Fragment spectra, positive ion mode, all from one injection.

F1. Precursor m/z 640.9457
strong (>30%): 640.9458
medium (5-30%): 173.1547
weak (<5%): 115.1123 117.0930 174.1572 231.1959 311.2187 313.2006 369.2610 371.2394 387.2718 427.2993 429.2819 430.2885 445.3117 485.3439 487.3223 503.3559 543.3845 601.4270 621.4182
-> Small ions: 173.1547 C10H21O2+, 115.1123 C7H15O+. Observed at 8.7 min.

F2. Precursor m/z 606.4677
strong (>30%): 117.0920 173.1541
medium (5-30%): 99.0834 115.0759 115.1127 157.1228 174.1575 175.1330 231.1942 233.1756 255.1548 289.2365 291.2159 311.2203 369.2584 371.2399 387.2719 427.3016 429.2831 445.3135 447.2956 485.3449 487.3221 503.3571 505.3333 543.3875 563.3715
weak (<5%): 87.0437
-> Small ions: 173.1541 C10H21O2+, 157.1228 C9H17O2+, 117.0920 C6H13O2+, 115.1127 C7H15O+, 115.0759 C6H11O2+. Observed at 8.5 min.

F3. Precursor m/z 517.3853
strong (>30%): 233.1148 [C12H18NaO3+] 517.3876 [C30H54NaO5+ (precursor)]
medium (5-30%): 234.1183 235.1323 [C14H19O3+]
weak (<5%): 85.0671 97.0672 98.0309 99.0470 100.0464 109.0650 113.0633 113.9858 130.0598 130.0757 131.0701 151.0822 151.1069 153.0907 156.0199 166.1282 181.0889 189.1327 192.0828 193.1232 211.1383 217.0856 223.1690 232.1527 236.1344 251.1259 255.1236 259.1260 261.1504 263.1585 287.1634 515.3668
-> Ion C30H54NaO5+, likely [M+Na]+ of C30H54O5; structure open. A better scan would help confirm this. Observed at 8.7 min.

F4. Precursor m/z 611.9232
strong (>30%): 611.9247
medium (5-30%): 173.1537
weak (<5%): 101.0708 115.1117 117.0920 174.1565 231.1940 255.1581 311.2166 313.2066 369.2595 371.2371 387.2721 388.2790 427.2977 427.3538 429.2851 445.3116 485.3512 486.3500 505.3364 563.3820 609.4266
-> Small ions: 117.0920 C6H13O2+, 101.0708 C4H9N2O+. Observed at 8.5 min.

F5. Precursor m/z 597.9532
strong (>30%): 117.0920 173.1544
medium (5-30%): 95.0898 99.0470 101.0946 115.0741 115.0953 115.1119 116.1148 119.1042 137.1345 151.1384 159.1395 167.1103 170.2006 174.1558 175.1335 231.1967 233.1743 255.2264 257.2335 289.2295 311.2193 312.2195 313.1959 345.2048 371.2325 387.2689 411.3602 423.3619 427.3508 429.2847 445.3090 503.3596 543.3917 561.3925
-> Small ions: 173.1544 C10H21O2+, 117.0920 C6H13O2+. Observed at 8.5 min.

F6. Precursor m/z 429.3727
strong (>30%): 411.3625 [C29H47O+ (loss of H2O)] 429.3725 [C29H49O2+ (precursor)]
medium (5-30%): 95.0868 107.0868 109.1029 121.1027 123.1177 [C9H15+] 131.0859 [C10H11+] 133.1019 [C10H13+] 135.1164 [C10H15+] 145.1013 [C11H13+] 147.1171 [C11H15+] 149.0968 [C10H13O+] 149.1322 [C11H17+] 157.1020 [C12H13+] 159.1177 [C12H15+] 161.0963 [C11H13O+] 163.1110 [C11H15O+] 173.1331 [C13H17+] 175.1125 [C12H15O+] 185.1340 197.1340 201.1288 211.1483 [C16H19+] 213.1639 [C16H21+] 229.1599 [C16H21O+] 253.1960 271.2065 [C19H27O+ (loss of C10H22O)] 393.3529 [C29H45+ (loss of 2 H2O)] 412.3653
weak (<5%): 93.0714 111.1176 [C8H15+] 158.1034 183.1181 [C14H15+] 189.1286 [C13H17O+] 225.1625 [C17H21+]
-> [M+H]+ of C29H48O2; a weak lead is CCC(CCC(C)C1CCC2C3C(=O)C=C4CC(O)CCC4(C)C3CCC12C)C(C)C or something close to it. Likely class: Steroids and steroid derivatives. Observed at 8.5 min.
Candidates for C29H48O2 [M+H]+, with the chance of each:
  CCC(CCC(C)C1CCC2C3C(=O)C=C4CC(O)CCC4(C)C3CCC12C)C(C)C, p=35%
  CCC(CCC(C)C1CCC2C3C(C=O)=C4CC(O)CCC4(C)C3CCC12C)C(C)C, p=7%
  Stigmastane-3,6-dione, CCC(CCC(C)C1CCC2C3CC(=O)C4CC(=O)CCC4(C)C3CCC12C)C(C)C, p=5%
  none of these, p=53%

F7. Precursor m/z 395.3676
strong (>30%): 133.1013 [C10H13+] 145.1026 147.1167 [C11H15+] 159.1178 [C12H15+] 173.1352 199.1499 241.1942 [C18H25+ (loss of C11H22)] 395.3659 [C29H47+ (precursor)]
medium (5-30%): 79.0551 [C6H7+] 81.0728 91.0573 93.0727 95.0865 [C7H11+] 105.0700 [C8H9+] 107.0874 109.1027 111.1168 [C8H15+] 117.0708 [C9H9+] 119.0871 121.1025 123.1183 131.0867 135.1153 137.1329 [C10H17+] 143.0867 149.1350 157.1017 [C12H13+] 161.1334 [C12H17+] 171.1177 [C13H15+] 185.1338 189.1650 [C14H21+] 213.1647 [C16H21+ (loss of C13H26)] 215.1805 [C16H23+ (loss of C13H24)] 227.1777 242.1957 255.2111 [C19H27+ (loss of C10H20)]
-> Ion formula probably C29H47+. Likely class: Steroids and steroid derivatives. Observed at 8.4 min.
Candidates, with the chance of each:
  Ikshusterol, CCC(CCC(C)C1CCC2C3C(O)C=C4CC(O)CCC4(C)C3CCC12C)C(C)C as [M+H-2H2O]+, p=19%
  Stigmast-4-ene-3,6-diol, CCC(CCC(C)C1CCC2C3CC(O)C4=CC(O)CCC4(C)C3CCC12C)C(C)C as [M+H-2H2O]+, p=4%
  CCC(CCC(C)C1CCC2C3C=CC4=CC=CCC4(C)C3CCC12C)C(C)C as [M+H]+, p=4%
  none of these, p=73%

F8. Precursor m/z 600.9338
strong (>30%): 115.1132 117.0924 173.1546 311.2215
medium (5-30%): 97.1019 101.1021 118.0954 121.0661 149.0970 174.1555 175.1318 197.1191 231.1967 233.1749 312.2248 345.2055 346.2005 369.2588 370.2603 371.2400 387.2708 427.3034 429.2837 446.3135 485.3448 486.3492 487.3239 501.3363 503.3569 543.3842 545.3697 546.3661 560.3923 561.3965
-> Small ions: 173.1546 C10H21O2+, 149.0970 C10H13O+, 97.1019 C7H13+. Observed at 8.5 min.

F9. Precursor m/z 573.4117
strong (>30%): 317.1726 [C17H26NaO4+]
medium (5-30%): 318.1757 319.1812 573.4128 [C33H58NaO6+ (precursor)]
weak (<5%): 52.0053 93.0710 110.1052 113.0628 150.0974 179.1069 184.1163 195.1015 196.1001 207.1020 211.0892 225.1159 227.1286 237.1034 245.1413 255.1148 264.0882 273.1780 284.2216 289.1313 296.3041 311.2401 315.1524 316.0967 317.0998 327.1317 332.2591 369.3090 369.3380 370.3353 539.4237 570.4464
-> Ion C33H58NaO6+, likely [M+Na]+ of C33H58O6; structure open. Observed at 8.6 min.

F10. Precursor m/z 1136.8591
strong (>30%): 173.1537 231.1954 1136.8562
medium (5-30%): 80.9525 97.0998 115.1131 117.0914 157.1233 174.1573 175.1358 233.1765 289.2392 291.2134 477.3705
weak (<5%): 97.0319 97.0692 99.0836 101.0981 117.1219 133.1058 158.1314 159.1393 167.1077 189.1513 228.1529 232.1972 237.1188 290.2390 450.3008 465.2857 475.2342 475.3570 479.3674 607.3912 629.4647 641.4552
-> Small ions: 157.1233 C9H17O2+, 117.0914 C6H13O2+. Observed at 8.4 min.

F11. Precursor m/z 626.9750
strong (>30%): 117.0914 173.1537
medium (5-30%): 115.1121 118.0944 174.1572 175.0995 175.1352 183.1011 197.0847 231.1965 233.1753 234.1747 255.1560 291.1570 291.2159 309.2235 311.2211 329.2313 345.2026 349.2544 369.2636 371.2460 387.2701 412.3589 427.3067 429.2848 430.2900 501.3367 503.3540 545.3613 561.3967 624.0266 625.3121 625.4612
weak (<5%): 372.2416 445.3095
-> Small ions: 117.0914 C6H13O2+, 115.1121 C7H15O+. Observed at 8.6 min.

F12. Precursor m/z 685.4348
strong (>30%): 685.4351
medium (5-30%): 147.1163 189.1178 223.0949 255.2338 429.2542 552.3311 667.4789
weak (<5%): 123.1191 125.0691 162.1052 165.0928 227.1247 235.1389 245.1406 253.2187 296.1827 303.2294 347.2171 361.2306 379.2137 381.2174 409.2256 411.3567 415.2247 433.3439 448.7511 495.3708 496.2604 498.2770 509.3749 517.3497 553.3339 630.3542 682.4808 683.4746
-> Ion formula C42H63NaO4P+; adduct and structure open. This ion alone may not settle the call. Observed at 8.4 min.

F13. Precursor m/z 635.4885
strong (>30%): 115.1127 [C7H15O+] 117.0920 [C6H13O2+] 173.1549 231.1947 [C13H27O3+]
medium (5-30%): 115.0762 [C6H11O2+] 174.1603 175.1345 233.1747 [C12H25O4+] 289.2394 291.2217 311.2195 331.2061 [C24H27O+] 369.2619 [C21H37O5+] 371.2421 [C20H35O6+] 377.2311 [C22H33O5+] 387.2759 [C21H39O6+] 389.2482 407.3011 [C21H43O7+] 427.3042 [C24H43O6+] 429.2827 [C23H41O7+] 430.2887 445.3114 485.3407 487.3253 503.3489 601.4280 619.4299 621.4204 633.4382
-> Ion formula probably C38H67O7+. A better scan would help confirm this. Observed at 8.6 min.

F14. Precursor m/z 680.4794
strong (>30%): 439.2010 [C26H32O4P+] 495.2662 [C30H40O4P+ (loss of C12H27N)] 496.2689 551.3278 [C34H48O4P+ (loss of C8H19N)] 552.3325 607.3923 [C38H56O4P+ (loss of C4H11N)] 663.4507 [C42H64O4P+ (loss of NH3)]
medium (5-30%): 97.0583 135.1204 151.0773 157.0856 163.1138 167.1083 175.0974 181.0860 184.0766 [C12H10NO+] 193.1192 209.0905 227.1347 281.2581 313.2791 383.1423 [C22H24O4P+] 393.1805 401.2233 [C24H34O3P+] 409.2196 425.3534 440.2129 491.3260 [C29H48O4P+ (loss of C13H19N)] 553.3320 608.3937 609.3921 664.4514 665.4580 [C41H64NO4P+•] 677.4656 678.4709 680.4777 [C42H67NO4P+ (precursor)]
-> [M+NH4]+ of C42H63O4P, probably Tris(2,4-di-tert-butylphenyl)phosphate, CC(C)(C)c1ccc(OP(=O)(Oc2ccc(C(C)(C)C)cc2C(C)(C)C)Oc2ccc(C(C)(C)C)cc2C(C)(C)C)c(C(C)(C)C)c1. Observed at 8.4 min.
Candidates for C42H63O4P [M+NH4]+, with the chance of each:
  Tris(2,4-di-tert-butylphenyl)phosphate, CC(C)(C)c1ccc(OP(=O)(Oc2ccc(C(C)(C)C)cc2C(C)(C)C)Oc2ccc(C(C)(C)C)cc2C(C)(C)C)c(C(C)(C)C)c1, p=76%
  none of these, p=24%

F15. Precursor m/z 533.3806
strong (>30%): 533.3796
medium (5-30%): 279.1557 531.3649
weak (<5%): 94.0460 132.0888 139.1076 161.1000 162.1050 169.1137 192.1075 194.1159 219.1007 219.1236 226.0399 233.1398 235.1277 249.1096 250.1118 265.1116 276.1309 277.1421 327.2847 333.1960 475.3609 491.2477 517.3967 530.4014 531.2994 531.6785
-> Ion formula probably C30H54NaO6+. This ion alone may not settle the call. Observed at 8.4 min.

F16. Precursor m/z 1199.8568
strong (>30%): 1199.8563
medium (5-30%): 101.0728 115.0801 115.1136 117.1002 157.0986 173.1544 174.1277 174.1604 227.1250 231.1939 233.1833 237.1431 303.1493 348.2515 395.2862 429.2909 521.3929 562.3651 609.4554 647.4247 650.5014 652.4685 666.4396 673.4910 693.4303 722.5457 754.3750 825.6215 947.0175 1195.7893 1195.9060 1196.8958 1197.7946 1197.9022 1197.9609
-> Small ions: 174.1277 C12H16N+, 173.1544 C10H21O2+. Observed at 8.6 min.

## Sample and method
Source: Homo sapiens
Acquired on: maXis
Study design: Skin swab metabolomics from transplant recipients on immunosuppressant therapy. Swabs were taken from face, hand and axilla at two visits (clinic ). The design supports comparing body sites within the same subjects.
Preparation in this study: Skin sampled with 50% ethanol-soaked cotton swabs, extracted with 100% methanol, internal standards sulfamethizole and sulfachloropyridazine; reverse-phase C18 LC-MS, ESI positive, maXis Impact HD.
Run details: extract: methanol 100%; clinical group: transplant recipients, chronic illness; method: reverse phase C18, ESI positive, maXis Impact HD; treatment: immunosuppressant therapy after organ transplant; side: Left; material: face skin swab; time: clinic visit
Data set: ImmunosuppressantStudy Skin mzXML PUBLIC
